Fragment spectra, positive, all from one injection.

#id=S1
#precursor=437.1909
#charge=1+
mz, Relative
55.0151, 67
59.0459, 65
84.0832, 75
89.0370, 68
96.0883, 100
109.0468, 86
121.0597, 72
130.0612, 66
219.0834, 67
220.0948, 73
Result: Tentative composition C24H30NaO6+. This scan alone may not settle the call. RT = 132 s

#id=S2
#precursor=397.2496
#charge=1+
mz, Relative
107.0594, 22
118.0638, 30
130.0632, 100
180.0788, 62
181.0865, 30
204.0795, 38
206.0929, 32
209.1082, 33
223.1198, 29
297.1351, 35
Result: Tentative formulas, best first: C24H33N2O3+ (92% of fragment height). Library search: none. RT = 134 s

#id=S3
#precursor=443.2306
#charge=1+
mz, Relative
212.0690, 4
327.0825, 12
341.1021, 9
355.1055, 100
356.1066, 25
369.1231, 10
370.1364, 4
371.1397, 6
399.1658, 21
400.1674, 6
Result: Tentative composition C28H31N2O3+. Much of the strong signal is not assigned to this ion. RT = 135 s

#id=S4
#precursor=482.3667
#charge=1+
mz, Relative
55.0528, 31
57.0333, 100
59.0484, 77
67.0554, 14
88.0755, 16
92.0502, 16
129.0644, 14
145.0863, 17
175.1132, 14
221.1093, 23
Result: Small ions: 88.0755 C4H10NO+, 67.0554 C5H7+, 59.0484 C3H7O+, 57.0333 C3H5O+, 55.0528 C4H7+. No formula scored well. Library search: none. RT = 135 s

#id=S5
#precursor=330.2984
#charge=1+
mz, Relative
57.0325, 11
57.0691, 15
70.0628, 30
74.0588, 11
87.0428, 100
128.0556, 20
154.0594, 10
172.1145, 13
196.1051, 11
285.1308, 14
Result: Tentative composition C19H40NO3+. RT = 136 s.
Peak assignments: 87.0428 C4H7O2+ | 74.0588 C3H8NO+ | 57.0691 C4H9+ | 57.0325 C3H5O+

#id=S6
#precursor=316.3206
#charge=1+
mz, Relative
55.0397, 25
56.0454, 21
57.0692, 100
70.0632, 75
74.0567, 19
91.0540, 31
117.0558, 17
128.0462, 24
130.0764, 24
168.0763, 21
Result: Tentative composition C19H42NO2+. Much of the strong signal is not assigned to this ion. RT = 137 s

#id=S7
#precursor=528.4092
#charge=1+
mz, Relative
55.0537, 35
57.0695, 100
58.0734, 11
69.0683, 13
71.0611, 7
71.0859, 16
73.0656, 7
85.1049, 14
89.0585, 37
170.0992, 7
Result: [M+NH4]+ of C26H54O9; a weak lead is CCCCCCCCCCOCCOCCOCCOCCOCCOCCOCCOCCO or something close to it. RT = 142 s.
Peak assignments: 89.0585 C4H9O2+ | 73.0656 C4H9O+ | 71.0859 C5H11+ | 69.0683 C5H9+ | 57.0695 C4H9+ | 55.0537 C4H7+
Ranked candidates for C26H54O9 [M+NH4]+: CCCCCCCCCCOCCOCCOCCOCCOCCOCCOCCOCCO 57% | none of these 43%

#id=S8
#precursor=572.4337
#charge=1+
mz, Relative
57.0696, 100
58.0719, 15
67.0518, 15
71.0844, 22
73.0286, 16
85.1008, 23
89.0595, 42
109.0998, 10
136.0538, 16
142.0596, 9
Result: Tentative composition C28H62NO10+. This scan alone may not settle the call. RT = 142 s.
Peak assignments: 109.0998 C8H13+ | 89.0595 C4H9O2+ | 85.1008 C6H13+ | 73.0286 C3H5O2+ | 71.0844 C5H11+ | 57.0696 C4H9+
Ranked candidates for C28H58O10 [M+NH4]+: CCCCCCCCCCOCCOCCOCCOCCOCCOCCOCCOCCOCCO 30% | none of these 70%

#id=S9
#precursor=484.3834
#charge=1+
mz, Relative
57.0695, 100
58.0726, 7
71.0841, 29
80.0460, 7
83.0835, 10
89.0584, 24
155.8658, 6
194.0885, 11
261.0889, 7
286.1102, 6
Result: C24H54NO8+; most likely C24H50O8 as [M+NH4]+. No structure assigned. RT = 144 s.
Peak assignments: 89.0584 C4H9O2+ | 71.0841 C5H11+ | 57.0695 C4H9+
Ranked candidates for C24H50O8 [M+NH4]+: CCCCCCCCCCOCCOCCOCCOCCOCCOCCOCCO 50% | CC(C)CCCCCCCOCCOCCOCCOCCOCCOCCOCCO 5% | CCCCCCCCOCCOCCOCCOCCOCCOCCOCCOCC 4% | none of these 41%

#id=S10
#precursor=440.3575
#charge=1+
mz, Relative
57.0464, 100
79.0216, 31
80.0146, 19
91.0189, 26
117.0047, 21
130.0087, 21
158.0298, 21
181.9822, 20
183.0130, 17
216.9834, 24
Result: Tentative composition C22H50NO7+. This scan alone may not settle the call. Much of the strong signal is not assigned to this ion. RT = 145 s

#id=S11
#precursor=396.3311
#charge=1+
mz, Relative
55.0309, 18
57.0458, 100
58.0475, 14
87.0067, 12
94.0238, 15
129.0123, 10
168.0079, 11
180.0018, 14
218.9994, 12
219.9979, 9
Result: Tentative composition C20H46NO6+. This scan alone may not settle the call. Much of the strong signal is not assigned to this ion. RT = 145 s

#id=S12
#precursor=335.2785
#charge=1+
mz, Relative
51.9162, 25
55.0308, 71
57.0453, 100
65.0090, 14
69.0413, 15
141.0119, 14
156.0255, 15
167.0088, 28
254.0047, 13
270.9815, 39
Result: Tentative composition C18H39O5+. This scan alone may not settle the call. Much of the strong signal is not assigned to this ion. RT = 146 s

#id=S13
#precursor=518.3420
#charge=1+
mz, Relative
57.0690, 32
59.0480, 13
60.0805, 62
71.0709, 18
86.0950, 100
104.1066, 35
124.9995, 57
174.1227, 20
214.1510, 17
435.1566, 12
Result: Small ions: 104.1066 C5H14NO+, 86.0950 C5H12N+, 60.0805 C3H10N+, 59.0480 C3H7O+, 57.0690 C4H9+. Possible markers: 104.1066 (choline), 86.0950 (leucine or isoleucine immonium). No formula scored well. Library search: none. RT = 148 s

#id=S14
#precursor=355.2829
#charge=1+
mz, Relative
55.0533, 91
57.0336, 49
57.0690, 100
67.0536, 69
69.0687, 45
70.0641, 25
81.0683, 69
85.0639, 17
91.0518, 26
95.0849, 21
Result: Small ions: 70.0641 C4H8N+, 69.0687 C5H9+, 57.0690 C4H9+, 57.0336 C3H5O+, 55.0533 C4H7+. Possible markers: 70.0641 (proline immonium). No formula scored well. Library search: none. RT = 149 s

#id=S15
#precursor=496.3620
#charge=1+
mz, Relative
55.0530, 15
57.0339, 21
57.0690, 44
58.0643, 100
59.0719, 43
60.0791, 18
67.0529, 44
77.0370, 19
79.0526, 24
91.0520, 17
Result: Small ions: 60.0791 C3H10N+, 58.0643 C3H8N+, 57.0690 C4H9+, 57.0339 C3H5O+, 55.0530 C4H7+. No formula scored well. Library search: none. RT = 151 s

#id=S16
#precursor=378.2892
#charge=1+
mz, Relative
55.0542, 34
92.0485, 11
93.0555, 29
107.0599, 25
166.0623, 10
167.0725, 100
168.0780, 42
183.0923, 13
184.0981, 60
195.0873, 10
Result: Small ions: 55.0542 C4H7+. No formula scored well. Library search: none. RT = 151 s

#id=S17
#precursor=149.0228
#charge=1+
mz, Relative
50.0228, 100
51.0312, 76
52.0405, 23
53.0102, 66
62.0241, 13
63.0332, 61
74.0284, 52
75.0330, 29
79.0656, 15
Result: Tentative composition C8H5O3+. Much of the strong signal is not assigned to this ion. RT = 153 s

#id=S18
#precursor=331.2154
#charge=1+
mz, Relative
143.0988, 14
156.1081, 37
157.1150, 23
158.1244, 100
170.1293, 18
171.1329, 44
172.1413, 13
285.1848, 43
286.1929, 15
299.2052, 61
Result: Tentative composition C23H27N2+. This scan alone may not settle the call. Much of the strong signal is not assigned to this ion. RT = 153 s

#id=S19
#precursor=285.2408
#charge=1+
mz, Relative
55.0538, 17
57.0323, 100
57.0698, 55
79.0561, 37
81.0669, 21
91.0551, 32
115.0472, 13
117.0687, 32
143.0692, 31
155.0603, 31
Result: Tentative composition C17H33O3+. RT = 156 s.
Peak assignments: 143.0692 C7H11O3+ | 117.0687 C9H9+ | 91.0551 C7H7+ | 57.0698 C4H9+ | 57.0323 C3H5O+ | 55.0538 C4H7+

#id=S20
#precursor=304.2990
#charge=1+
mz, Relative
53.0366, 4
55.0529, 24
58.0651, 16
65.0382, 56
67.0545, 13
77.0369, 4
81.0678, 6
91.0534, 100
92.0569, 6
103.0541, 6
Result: Likely Benzododecinium, CCCCCCCCCCCC[N+](C)(C)Cc1ccccc1 or a close isomer (C21H38N, [M]+). RT = 157 s.
Peak assignments: 103.0541 C8H7+ | 91.0534 C7H7+ | 67.0545 C5H7+ | 65.0382 C5H5+ | 58.0651 C3H8N+ | 55.0529 C4H7+
Ranked candidates for C21H38N [M]+: Benzododecinium, CCCCCCCCCCCC[N+](C)(C)Cc1ccccc1 85% | none of these 15%

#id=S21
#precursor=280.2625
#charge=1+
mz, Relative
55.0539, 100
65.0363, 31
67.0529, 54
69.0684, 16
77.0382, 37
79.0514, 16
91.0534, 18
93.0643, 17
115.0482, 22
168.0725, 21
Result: Tentative composition C18H34NO+. This scan alone may not settle the call. RT = 159 s.
Peak assignments: 91.0534 C7H7+ | 77.0382 C6H5+ | 69.0684 C5H9+ | 67.0529 C5H7+ | 55.0539 C4H7+

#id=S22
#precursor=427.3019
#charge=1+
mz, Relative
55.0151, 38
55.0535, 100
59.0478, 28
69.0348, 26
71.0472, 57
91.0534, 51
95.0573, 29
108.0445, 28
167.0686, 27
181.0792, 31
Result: Small ions: 69.0348 C4H5O+, 59.0478 C3H7O+, 55.0535 C4H7+. No formula scored well. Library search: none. RT = 160 s

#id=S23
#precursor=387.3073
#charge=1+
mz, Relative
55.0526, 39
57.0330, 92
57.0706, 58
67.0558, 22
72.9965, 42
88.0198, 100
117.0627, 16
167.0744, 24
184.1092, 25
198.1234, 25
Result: Composition C22H43O5+; not identified further. This scan alone may not settle the call. RT = 161 s.
Peak assignments: 57.0706 C4H9+ | 57.0330 C3H5O+ | 55.0526 C4H7+

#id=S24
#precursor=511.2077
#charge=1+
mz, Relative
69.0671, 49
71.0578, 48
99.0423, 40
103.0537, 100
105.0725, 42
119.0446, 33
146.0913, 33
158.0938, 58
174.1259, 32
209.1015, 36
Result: No formula scored well. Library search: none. RT = 163 s

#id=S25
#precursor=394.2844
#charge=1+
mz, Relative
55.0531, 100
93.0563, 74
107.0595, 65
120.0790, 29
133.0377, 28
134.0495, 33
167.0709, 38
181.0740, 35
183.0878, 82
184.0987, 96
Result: Small ions: 55.0531 C4H7+. No formula scored well. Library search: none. RT = 164 s

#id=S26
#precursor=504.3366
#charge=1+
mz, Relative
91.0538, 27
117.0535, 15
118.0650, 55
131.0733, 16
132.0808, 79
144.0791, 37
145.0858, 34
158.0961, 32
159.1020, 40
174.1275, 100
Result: Small ions: 174.1275 C12H16N+, 158.0961 C11H12N+, 132.0808 C9H10N+, 118.0650 C8H8N+, 117.0535 C5H9O3+. No formula scored well. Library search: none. RT = 168 s

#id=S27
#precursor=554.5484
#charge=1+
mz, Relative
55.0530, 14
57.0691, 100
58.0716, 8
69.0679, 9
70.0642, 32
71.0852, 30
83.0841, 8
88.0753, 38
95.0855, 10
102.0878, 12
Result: Tentative composition C35H72NO3+. RT = 173 s.
Peak assignments: 95.0855 C7H11+ | 83.0841 C6H11+ | 71.0852 C5H11+ | 57.0691 C4H9+ | 55.0530 C4H7+

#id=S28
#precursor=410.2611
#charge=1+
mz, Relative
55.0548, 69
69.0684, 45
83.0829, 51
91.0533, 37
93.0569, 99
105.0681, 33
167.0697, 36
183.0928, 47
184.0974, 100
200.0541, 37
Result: Tentative composition C25H36N3S+. This scan alone may not settle the call. RT = 173 s.
Peak assignments: 200.0541 C12H10NS+ | 105.0681 C8H9+ | 91.0533 C7H7+ | 69.0684 C5H9+ | 55.0548 C4H7+

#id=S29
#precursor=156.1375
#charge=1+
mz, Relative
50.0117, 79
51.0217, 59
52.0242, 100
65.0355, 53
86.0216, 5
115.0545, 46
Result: Tentative composition C9H18NO+. Much of the strong signal is not assigned to this ion. RT = 174 s

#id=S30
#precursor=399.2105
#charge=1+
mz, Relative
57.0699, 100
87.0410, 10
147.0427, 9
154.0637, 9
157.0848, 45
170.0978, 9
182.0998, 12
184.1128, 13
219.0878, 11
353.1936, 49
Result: Small ions: 57.0699 C4H9+. No formula scored well. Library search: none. RT = 175 s

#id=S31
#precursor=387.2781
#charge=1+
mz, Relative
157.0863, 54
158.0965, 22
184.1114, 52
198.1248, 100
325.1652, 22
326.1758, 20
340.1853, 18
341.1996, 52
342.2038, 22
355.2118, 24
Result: Tentative composition C27H35N2+. Much of the strong signal is not assigned to this ion. RT = 179 s

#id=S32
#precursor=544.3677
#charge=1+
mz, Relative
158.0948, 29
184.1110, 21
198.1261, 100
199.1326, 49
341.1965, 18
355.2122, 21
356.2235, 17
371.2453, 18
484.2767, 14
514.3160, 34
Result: Tentative composition C38H46N3+. RT = 180 s.
Peak assignments: 514.3160 C36H40N3+ | 371.2453 C26H31N2+ | 355.2122 C25H27N2+ | 198.1261 C14H16N+ | 184.1110 C13H14N+ | 158.0948 C11H12N+
Ranked candidates for C38H45N3 [M+H]+: CC1=CC(C)(C)Nc2ccc(Cc3cc(Cc4ccc5c(c4)C(C)=CC(C)(C)N5)c4c(c3)C(C)=CC(C)(C)N4)cc21 11% | CC1=CC(C)(C)Nc2ccc(C(C)(c3ccc4c(c3)C(C)=CC(C)(C)N4)c3ccc4c(c3)C(C)=CC(C)(C)N4)cc21 (in silico) 10% | none of these 79%

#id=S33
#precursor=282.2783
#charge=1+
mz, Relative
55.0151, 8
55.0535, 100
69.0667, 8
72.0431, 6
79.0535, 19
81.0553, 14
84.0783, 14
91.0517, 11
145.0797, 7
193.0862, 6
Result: Composition C18H36NO+; not identified further. This scan alone may not settle the call. RT = 182 s.
Peak assignments: 79.0535 C6H7+ | 72.0431 C3H6NO+ | 55.0535 C4H7+

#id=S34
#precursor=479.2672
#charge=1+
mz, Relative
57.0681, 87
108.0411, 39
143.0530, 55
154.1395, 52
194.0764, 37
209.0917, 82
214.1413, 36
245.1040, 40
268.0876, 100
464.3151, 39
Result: Tentative composition C28H41NaO3P+. Another ion of the same compound would help confirm this. Much of the strong signal is not assigned to this ion. RT = 182 s

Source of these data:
Species: Antarctic bacteria
Acquired on: Agilent QTOF
Preparation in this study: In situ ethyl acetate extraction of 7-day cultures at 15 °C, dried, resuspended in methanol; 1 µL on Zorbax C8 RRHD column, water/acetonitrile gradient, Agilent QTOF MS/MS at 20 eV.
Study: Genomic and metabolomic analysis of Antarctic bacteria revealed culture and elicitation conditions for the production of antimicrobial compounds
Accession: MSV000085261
